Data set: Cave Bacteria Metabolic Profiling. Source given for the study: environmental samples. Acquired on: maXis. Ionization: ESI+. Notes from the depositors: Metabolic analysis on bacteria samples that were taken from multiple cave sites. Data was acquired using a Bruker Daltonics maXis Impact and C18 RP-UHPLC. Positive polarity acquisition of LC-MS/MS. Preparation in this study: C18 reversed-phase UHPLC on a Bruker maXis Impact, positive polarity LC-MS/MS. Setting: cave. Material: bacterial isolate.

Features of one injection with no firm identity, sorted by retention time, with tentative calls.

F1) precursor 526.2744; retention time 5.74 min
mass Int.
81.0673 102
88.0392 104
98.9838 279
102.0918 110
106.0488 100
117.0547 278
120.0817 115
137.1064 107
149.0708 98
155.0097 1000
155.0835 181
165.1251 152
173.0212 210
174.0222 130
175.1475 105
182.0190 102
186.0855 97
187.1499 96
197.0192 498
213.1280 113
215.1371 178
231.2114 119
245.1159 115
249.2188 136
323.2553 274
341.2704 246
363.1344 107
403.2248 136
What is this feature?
Fragments with one fitting formula: 106.0488 C3H8NO3+, 88.0392 C3H6NO2+.

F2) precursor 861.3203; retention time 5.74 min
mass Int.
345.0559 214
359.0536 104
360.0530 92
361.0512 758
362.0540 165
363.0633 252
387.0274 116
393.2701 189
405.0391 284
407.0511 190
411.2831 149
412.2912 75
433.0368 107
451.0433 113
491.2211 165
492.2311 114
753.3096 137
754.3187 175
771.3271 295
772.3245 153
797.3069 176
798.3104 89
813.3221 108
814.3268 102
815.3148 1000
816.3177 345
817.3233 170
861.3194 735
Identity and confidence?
Mass differences fit CH2O2 to 815.3148, CH4S to 813.3221, CH2O2 + H2O to 797.3069.

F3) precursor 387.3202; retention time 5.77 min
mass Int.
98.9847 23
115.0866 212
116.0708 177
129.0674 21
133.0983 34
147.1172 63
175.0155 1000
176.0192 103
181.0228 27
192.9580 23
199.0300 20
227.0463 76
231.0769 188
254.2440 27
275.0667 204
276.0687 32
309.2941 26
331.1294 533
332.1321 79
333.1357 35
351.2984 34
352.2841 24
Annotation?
Composition C21H43N2O4+; not identified further.

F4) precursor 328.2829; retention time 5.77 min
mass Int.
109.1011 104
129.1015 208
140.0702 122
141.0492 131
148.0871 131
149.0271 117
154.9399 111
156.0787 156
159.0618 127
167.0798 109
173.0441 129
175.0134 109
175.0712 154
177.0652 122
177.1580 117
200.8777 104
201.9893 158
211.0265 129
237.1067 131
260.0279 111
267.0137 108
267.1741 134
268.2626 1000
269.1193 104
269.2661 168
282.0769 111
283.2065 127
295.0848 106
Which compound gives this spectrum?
Main product ions: 268.2626 C17H34NO+, 140.0702 C7H10NO2+, 109.1011 C8H13+. Tentative composition C19H38NO3+. Much of the strong signal is not assigned to this ion.

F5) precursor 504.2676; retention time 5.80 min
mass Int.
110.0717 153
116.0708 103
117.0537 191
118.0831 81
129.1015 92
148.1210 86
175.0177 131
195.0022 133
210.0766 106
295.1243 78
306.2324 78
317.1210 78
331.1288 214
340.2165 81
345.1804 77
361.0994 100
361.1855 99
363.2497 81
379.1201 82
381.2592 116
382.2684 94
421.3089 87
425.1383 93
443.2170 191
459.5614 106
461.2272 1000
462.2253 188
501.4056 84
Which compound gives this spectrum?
Ion C22H44NNaO8P+, likely [M+Na]+ of C22H44NO8P; structure open. This ion alone may not settle the call.

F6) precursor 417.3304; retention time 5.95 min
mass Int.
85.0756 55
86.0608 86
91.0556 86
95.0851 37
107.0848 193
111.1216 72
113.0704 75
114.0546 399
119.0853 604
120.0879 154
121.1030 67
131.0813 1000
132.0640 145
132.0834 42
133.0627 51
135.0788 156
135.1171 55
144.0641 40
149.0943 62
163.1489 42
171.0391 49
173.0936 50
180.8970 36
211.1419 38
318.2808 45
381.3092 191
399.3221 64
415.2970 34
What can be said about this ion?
Ion C22H45N2O5+, likely [M+H]+ of C22H44N2O5; structure open. A better scan would help confirm this.

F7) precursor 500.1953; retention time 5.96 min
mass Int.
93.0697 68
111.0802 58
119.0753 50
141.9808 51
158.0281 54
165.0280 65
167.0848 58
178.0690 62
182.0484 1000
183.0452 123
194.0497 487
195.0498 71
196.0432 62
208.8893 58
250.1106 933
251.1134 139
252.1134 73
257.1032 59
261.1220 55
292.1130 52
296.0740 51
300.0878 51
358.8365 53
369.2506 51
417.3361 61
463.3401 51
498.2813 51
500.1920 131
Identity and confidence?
Candidate ion formulas, none certain: C23H34NO9S+ (90% of fragment height).

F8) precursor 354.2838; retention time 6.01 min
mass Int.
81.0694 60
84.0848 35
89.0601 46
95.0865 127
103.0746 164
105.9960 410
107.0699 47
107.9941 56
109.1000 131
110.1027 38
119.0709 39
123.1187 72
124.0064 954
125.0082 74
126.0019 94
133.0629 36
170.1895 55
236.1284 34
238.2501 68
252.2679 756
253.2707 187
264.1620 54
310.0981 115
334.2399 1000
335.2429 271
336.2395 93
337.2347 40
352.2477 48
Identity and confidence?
Tentative composition C17H40NO6+. This spectrum alone may not be enough to confirm it. Much of the strong signal is not assigned to this ion.

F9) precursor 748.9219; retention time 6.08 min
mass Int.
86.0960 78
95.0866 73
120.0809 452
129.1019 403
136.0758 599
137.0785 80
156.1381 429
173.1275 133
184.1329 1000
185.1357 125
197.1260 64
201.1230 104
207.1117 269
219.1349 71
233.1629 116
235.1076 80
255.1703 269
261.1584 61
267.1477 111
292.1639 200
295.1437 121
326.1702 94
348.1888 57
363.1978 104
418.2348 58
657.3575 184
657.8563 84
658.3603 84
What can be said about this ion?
Fragments with one fitting formula: 95.0866 C7H11+, 86.0960 C5H12N+.

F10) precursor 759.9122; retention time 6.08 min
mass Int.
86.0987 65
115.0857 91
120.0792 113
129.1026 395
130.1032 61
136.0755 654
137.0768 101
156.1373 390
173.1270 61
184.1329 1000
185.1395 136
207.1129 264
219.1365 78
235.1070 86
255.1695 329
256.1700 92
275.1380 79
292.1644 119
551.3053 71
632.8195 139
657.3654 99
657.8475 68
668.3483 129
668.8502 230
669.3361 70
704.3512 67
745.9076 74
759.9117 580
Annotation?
Mass differences fit C3H9NO2 to 668.8502. Fragments with one fitting formula: 115.0857 C5H11N2O+.

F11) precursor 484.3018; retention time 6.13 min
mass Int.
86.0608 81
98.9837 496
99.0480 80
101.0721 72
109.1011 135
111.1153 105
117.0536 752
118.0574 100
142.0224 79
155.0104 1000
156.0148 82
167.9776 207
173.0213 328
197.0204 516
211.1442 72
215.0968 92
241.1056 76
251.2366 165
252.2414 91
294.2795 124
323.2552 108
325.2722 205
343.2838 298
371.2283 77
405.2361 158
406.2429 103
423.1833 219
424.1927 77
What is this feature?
Tentative composition C22H47NO8P+. This ion alone may not settle the call.

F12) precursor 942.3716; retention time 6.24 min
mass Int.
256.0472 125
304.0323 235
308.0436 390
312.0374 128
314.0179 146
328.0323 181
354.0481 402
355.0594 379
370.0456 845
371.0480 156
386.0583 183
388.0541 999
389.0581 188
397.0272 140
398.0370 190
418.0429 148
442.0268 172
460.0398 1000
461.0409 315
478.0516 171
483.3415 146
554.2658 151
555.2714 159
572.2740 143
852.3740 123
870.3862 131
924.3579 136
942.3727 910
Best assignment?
Mass differences fit H2O to 924.3579.

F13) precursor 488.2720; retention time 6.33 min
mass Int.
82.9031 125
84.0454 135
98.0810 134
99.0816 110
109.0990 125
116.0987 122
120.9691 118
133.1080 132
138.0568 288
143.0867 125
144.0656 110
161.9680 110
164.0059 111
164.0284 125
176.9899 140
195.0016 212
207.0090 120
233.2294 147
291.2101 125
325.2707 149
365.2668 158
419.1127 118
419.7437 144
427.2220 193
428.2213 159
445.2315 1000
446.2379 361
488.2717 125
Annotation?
Fragments: 445.2315 C20H39NaO7P+, 428.2213 C19H36NNaO6P+, 427.2220 C20H37NaO6P+, 365.2668 C20H38NaO4+. Tentatively the lipid LPE 17:1 (C22H44NO7P, [M+Na]+).

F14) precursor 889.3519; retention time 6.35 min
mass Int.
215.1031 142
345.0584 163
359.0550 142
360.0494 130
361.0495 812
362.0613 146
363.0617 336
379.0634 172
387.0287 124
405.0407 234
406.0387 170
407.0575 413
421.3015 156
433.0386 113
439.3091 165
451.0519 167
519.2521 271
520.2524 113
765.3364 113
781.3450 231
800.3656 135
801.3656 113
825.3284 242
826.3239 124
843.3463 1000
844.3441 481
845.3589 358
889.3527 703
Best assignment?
Mass differences fit CO2 to 845.3589, CH2O2 to 843.3463.

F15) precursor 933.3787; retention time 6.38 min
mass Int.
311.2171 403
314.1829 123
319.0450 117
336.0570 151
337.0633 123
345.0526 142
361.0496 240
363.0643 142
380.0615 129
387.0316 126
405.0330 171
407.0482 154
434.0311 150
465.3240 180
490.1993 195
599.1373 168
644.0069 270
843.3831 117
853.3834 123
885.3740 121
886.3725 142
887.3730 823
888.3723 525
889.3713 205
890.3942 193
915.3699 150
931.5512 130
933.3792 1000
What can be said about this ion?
Mass differences fit H2O to 915.3699, CH2O2 to 887.3730, CH4S to 885.3740.
